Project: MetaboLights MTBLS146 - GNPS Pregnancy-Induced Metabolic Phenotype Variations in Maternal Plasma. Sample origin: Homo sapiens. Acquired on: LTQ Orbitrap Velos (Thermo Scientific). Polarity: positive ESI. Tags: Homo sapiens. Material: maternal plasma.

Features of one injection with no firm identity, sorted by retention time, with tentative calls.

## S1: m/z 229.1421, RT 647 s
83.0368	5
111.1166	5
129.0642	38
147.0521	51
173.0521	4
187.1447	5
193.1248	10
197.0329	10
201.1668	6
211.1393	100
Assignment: Ion formula probably C12H21O4+. A better scan would help confirm this. Much of the strong signal is not assigned to this ion.

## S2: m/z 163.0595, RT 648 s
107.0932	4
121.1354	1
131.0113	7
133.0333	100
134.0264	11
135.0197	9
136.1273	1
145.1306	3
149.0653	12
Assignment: Ion formula probably C6H11O5+. A better scan would help confirm this. Much of the strong signal is not assigned to this ion.

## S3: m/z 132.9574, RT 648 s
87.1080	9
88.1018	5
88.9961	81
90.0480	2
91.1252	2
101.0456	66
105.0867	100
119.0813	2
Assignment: Likely inorganic or metal-containing ion. A better scan would help confirm this.
